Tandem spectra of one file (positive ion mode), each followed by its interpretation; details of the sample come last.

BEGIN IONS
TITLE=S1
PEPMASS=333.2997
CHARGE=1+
81.0707 21
85.1013 295 C6H13+
89.0598 999
90.0638 32
90.9772 28
91.0542 565 C7H7+
92.0581 36
107.0707 51 C4H11O3+
128.9547 23
129.9877 322
133.0857 169
151.0966 475 C6H15O4+
184.8761 22
184.8920 87
240.2687 301
241.2757 96
286.8632 38
291.8700 30
309.8805 64
END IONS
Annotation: [M+H]+ of C19H40O4; a weak lead is 2-[2-(2-tridecoxyethoxy)ethoxy]ethanol, CCCCCCCCCCCCCOCCOCCOCCO or something close to it. Likely class: Organooxygen compounds. (p = 0.59). Observed at 333 s.
Candidates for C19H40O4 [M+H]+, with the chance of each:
  2-[2-(2-tridecoxyethoxy)ethoxy]ethanol, CCCCCCCCCCCCCOCCOCCOCCO, p=0.59
  2-[2-[2-(11-methyldodecoxy)ethoxy]ethoxy]ethanol, CC(C)CCCCCCCCCCOCCOCCOCCO, p=0.04
  none of these, p=0.37

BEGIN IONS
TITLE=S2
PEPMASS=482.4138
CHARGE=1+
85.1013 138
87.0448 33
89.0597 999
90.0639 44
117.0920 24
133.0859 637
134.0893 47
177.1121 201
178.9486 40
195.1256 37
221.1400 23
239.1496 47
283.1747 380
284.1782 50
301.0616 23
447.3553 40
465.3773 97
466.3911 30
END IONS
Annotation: Formula: undetermined. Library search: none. Observed at 333 s.

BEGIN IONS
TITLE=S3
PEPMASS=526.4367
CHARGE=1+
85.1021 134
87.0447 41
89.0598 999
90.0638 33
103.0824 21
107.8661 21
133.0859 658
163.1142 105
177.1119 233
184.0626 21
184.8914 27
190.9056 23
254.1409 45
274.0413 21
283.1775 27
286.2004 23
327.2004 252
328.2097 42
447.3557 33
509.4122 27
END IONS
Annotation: Formula: undetermined. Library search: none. Observed at 334 s.

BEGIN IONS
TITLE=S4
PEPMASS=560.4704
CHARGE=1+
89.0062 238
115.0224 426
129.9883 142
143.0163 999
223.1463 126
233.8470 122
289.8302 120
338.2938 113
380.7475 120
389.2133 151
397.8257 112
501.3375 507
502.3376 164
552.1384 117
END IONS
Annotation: Tentative composition C32H66NO4S+. A better scan would help confirm this. Observed at 335 s.

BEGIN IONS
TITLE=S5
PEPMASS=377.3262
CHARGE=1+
83.0863 36
85.1020 141 C6H13+
87.0448 39
89.0598 999
90.0638 47
97.1019 50 C7H13+
107.0711 48 C4H11O3+
126.9790 33
129.9891 35
133.0860 335
149.0251 33
151.0967 218 C6H15O4+
177.1146 32
184.8767 47
184.8914 186
195.1225 327 C8H19O5+
203.1461 50
219.1745 728
220.1793 107
227.2046 43
255.2315 752
256.2386 122
279.0322 32
295.0673 164
323.1877 80
349.6762 161
350.6719 39
351.1315 66
END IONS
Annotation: Ion C21H45O5+, likely [M+H]+ of C21H44O5; structure open. Likely class: Organooxygen compounds. A better scan would help confirm this. (p = 0.92). Observed at 335 s.
Candidates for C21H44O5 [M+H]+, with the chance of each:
  2-[2-[2-(2-tridecoxyethoxy)ethoxy]ethoxy]ethanol, CCCCCCCCCCCCCOCCOCCOCCOCCO, p=0.42
  2-[2-[2-[2-(11-methyldodecoxy)ethoxy]ethoxy]ethoxy]ethanol, CC(C)CCCCCCCCCCOCCOCCOCCOCCO, p=0.03
  none of these, p=0.55

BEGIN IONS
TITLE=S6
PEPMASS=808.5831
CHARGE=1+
80.0552 159
81.0707 111 C6H9+
83.0860 40
86.0966 356 C5H12N+
87.0448 126 C4H7O2+
89.0605 53
95.0862 99 C7H11+
102.0676 185
115.0757 50 C6H11O2+
117.0911 289 C6H13O2+
124.0823 153
133.0869 53
146.0959 171 C10H12N+
146.9818 999 C2H5NaO4P+
168.1092 154
175.1345 44
177.1142 53
184.0761 161 C12H10NO+
190.1230 108 C12H16NO+
233.1765 54
251.8156 35
603.5388 42
625.5148 335
626.5337 160
627.5362 53
749.5123 200 C41H75NaO8P+ (C3H9N lost)
750.5279 139
808.5810 272 C44H84NNaO8P+ precursor
END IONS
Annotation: Ion C44H84NNaO8P+, likely [M+Na]+ of C44H84NO8P; structure open. Likely class: Glycerophospholipids. (p = 0.82). Observed at 336 s.

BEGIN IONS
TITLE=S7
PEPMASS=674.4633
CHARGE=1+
83.0493 113 C5H7O+
101.0597 51 C5H9O2+
107.0490 124 C7H7O+ hydroxybenzyl
149.0597 113 C9H9O2+
159.0806 24
161.0809 58 C7H13O4+
163.1116 270 C11H15O+
164.1150 30
205.1226 25
219.1744 133 C15H23O+ (*Cc1cc(C(C)(C)C)c(O)c(C(C)(C)C)c1)
220.1777 22
267.1223 999 C14H19O5+
268.1257 157
323.1849 874 C18H27O5+
324.1883 199
379.2478 42 C22H35O5+
415.1751 364
416.1783 93
433.1857 237 C23H29O8+
434.1887 65
471.2375 303
472.2407 94
489.2481 175 C27H37O8+
490.2519 58
527.3002 322
528.3036 122
545.3094 52 C31H45O8+
583.3625 35
END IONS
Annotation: Likely CC(C)(C)c1cc(CCC(=O)OCC(CO)(CO)COC(=O)CCc2cc(C(C)(C)C)c(O)c(C(C)(C)C)c2)cc(C(C)(C)C)c1O (C39H60O8, [M+NH4]+). Likely class: Benzene and substituted derivatives. (p = 0.76). Observed at 337 s.
Candidates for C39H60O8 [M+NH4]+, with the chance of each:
  CC(C)(C)c1cc(CCC(=O)OCC(CO)(CO)COC(=O)CCc2cc(C(C)(C)C)c(O)c(C(C)(C)C)c2)cc(C(C)(C)C)c1O, p=0.76
  none of these, p=0.24

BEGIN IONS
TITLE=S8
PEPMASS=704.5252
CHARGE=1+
79.0550 67 C6H7+
80.0553 77
81.0700 365 C6H9+
83.0857 201 C6H11+
85.1012 164 C6H13+
87.0447 67 C4H7O2+
89.0605 77
93.0708 78 C7H9+
95.0856 480 C7H11+
97.1011 124 C7H13+
102.0675 122
107.0866 75 C8H11+
109.1013 254 C8H13+
117.0922 169
121.1026 71
123.1170 120 C9H15+
124.0820 92
133.0873 76
135.1183 70
146.0958 80
169.0260 205 C4H10O5P+
175.1354 74
190.1229 81 C12H16NO+
239.2409 73
447.3550 124
575.5036 999 C37H67O4+
576.5068 574
577.5181 724 C37H69O4+
END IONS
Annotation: Ion C38H75NO8P+, likely [M+NH4]+ of C38H71O8P; structure open. Likely class: Glycerophospholipids. (p = 0.94). Observed at 337 s.
Candidates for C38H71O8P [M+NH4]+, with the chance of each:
  CCCCCC=CCC=CCCCCCCCC(=O)OC(COC(=O)CCCCCCCCCCCCCCC)COP(=O)(O)OC, p=0.30
  CCCCCC=CCC=CCCCCCCCC(=O)OCC(COP(=O)(O)OC)OC(=O)CCCCCCCCCCCCCCC (in silico), p=0.04
  none of these, p=0.66

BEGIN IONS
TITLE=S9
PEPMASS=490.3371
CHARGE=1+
81.8899 32
87.0448 53 C4H7O2+
92.9123 30
95.0861 64 C7H11+
109.1019 37
139.0768 240
163.0773 41
166.0601 44
167.0708 370 C9H11O3+
173.1340 81
183.0673 210 C12H9NO+•
184.0712 93
185.0810 999 C9H13O4+
186.0869 59
203.0943 42
227.0949 160 C14H13NO2+•
241.1466 175 C16H19NO+•
253.2324 39
267.1268 48
350.8249 42
END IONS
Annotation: Tentative composition C25H48NO8+. A better scan would help confirm this. (p = 0.89). Observed at 338 s.

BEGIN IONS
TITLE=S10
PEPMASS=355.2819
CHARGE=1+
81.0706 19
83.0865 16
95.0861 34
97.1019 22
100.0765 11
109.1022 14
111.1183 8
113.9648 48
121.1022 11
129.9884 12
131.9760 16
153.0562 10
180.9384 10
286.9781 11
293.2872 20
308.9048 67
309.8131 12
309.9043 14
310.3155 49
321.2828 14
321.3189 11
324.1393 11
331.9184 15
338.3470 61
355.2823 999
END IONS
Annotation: The ion is C19H40NaO4+. This ion alone may not settle the call. Observed at 338 s.

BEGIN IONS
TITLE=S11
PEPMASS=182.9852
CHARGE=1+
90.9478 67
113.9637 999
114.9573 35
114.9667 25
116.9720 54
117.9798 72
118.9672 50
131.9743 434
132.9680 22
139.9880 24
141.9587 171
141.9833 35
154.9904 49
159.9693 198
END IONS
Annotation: Likely inorganic or metal-containing ion. (p = 0.80). Observed at 338 s.

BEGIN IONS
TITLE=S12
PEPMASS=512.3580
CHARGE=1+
84.0453 121 C4H6NO+
89.0606 161
99.0442 405 C5H7O2+
109.0295 165 C6H5O2+
127.0389 558 C6H7O3+
144.0674 166
145.0514 171 C9H7NO+•
182.0811 383 C9H12NO3+
200.0922 102 C9H14NO4+
200.1281 917 C10H18NO3+
201.1339 142
210.0763 247 C10H12NO4+
228.0866 271 C10H14NO5+
238.1438 999 C13H20NO3+
239.1472 183
256.2635 380 C16H34NO+
266.1382 434 C14H20NO4+
283.2625 317 C18H35O2+
284.1487 344 C14H22NO5+
294.2050 292 C17H28NO3+
322.2062 137
326.1659 165
340.2114 368 C18H30NO5+
382.2223 601 C20H32NO6+
383.2314 160 C20H33NO6+•
396.2806 149
438.2850 553 C24H40NO6+ (C4H10O lost)
439.2972 156
END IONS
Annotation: Tentative composition C28H50NO7+. (p = 0.64). Observed at 339 s.

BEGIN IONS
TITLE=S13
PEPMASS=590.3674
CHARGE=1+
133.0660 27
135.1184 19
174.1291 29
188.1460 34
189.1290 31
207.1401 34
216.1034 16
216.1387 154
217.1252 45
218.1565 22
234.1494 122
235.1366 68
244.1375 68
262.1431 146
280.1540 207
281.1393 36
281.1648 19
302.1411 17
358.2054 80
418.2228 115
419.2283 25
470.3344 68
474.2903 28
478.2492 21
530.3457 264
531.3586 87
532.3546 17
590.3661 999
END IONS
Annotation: Losses from the precursor: C2H4O2 to 530.3457. Formula: undetermined. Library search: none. Observed at 340 s.

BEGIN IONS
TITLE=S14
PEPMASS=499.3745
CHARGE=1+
107.0493 44 C7H7O+
121.1011 30
145.1011 34
147.1168 30
162.1278 59 C11H16N+
163.1118 111 C11H15O+
165.0884 31
181.1221 71 C11H17O2+
190.1227 255 C12H16NO+
191.1066 30
191.1260 32
198.0759 38
208.1334 166 C12H18NO2+
209.1170 45 C12H17O3+
209.1367 29
216.0866 37
218.1181 67 C13H16NO2+
236.1282 775 C13H18NO3+
237.1316 110
254.1387 999 C13H20NO4+
255.1420 158
310.2007 194 C17H28NO4+
311.2041 49
328.2116 34
335.2196 55 C15H31N2O6+
366.2640 39
440.3359 48 C25H46NO5+ (C2H5NO lost)
447.3477 35
END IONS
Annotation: Tentative composition C27H51N2O6+. (p = 0.61). Observed at 341 s.

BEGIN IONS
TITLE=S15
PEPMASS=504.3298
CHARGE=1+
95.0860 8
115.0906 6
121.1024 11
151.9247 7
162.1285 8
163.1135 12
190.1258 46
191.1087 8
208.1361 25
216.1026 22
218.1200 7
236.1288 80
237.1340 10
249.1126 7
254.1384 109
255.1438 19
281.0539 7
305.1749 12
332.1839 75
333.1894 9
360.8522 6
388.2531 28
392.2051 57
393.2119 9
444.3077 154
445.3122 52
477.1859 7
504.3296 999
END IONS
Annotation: Tentative composition C24H51KNO7+. This ion alone may not settle the call. Observed at 341 s.

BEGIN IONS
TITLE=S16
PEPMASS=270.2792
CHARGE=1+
95.0867 5
102.0916 29 C5H12NO+
116.1082 18
144.1765 19
158.1541 69 C9H20NO+
159.1589 6
184.8909 7
225.1126 5
228.2341 6
270.2790 999 C17H36NO+ precursor
END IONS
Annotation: Tentatively N-octylnonanamide, CCCCCCCCNC(=O)CCCCCCCC (C17H35NO, [M+H]+). Likely class: Fatty Acyls. A better scan would help confirm this. (p = 0.64). Observed at 342 s.
Candidates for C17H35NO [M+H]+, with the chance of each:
  N-octylnonanamide, CCCCCCCCNC(=O)CCCCCCCC, p=0.64
  N-dodecylpentanamide, CCCCCCCCCCCCNC(=O)CCCC, p=0.08
  7-methyl-N-octyloctanamide, CCCCCCCCNC(=O)CCCCCC(C)C, p=0.04
  none of these, p=0.24

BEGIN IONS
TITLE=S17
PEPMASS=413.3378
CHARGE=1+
107.0864 27
109.1014 98 C8H13+
119.0856 999 C9H11+
121.1025 59
135.0823 62
136.1122 360 C9H14N+
137.0976 68
137.1169 51
150.0915 130 C9H12NO+
155.1066 168 C9H15O2+
164.1072 197 C10H14NO+
168.1020 105 C9H14NO2+
182.1176 374 C10H16NO2+
183.1232 63
192.1049 63
200.1281 87 C10H18NO3+
210.1126 674 C11H16NO3+
211.1194 72
228.1019 46
228.1232 830 C11H18NO4+
229.1264 127
266.1747 230
END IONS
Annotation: Tentative composition C23H45N2O4+. (p = 0.78). Observed at 342 s.

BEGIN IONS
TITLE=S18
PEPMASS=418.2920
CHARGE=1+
95.0863 31 C7H11+
155.0721 58 C11H9N+•
171.1379 223 C10H19O2+
183.0673 49
237.1891 31
286.9333 34
290.9813 34
306.1707 40
376.3246 60
377.3268 39
418.2929 999 C23H41NNaO4+ precursor
END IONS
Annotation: Ion C23H41NNaO4+, likely [M+Na]+ of C23H41NO4; structure open. This ion alone may not settle the call. (p = 0.76). Observed at 342 s.

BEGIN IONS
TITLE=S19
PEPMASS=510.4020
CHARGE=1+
85.1013 177 C6H13+
87.0451 39
89.0598 999 C4H9O2+
90.0639 51
97.1023 48
117.0918 22
133.0860 611 C6H13O3+
134.0910 45
175.1129 23
177.1123 208 C8H17O4+
195.1241 25
202.1262 57
205.1105 46
220.1356 36
248.1286 180
254.2520 72
256.2635 71 C16H34NO+
266.1432 107
271.2660 37
282.2837 68
283.1750 387 C12H27O7+
283.2672 49
284.1830 52
322.2053 39
447.3571 53
465.3789 157 C25H53O7+ (CH3NO lost)
466.3899 62
510.4002 78 C26H56NO8+ precursor
END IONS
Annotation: Ion C26H56NO8+, likely [M+NH4]+ of C26H52O8; structure open. (p = 0.72). Observed at 343 s.

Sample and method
Source: Zea mays
Mass spectrometer: Q-Exactive
Preparation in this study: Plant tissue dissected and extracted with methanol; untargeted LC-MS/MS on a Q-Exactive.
Treatment: untreated control
Material: corn plant tissue
Extract: methanol
Study: Corn-Bacillus Interaction V
Keywords: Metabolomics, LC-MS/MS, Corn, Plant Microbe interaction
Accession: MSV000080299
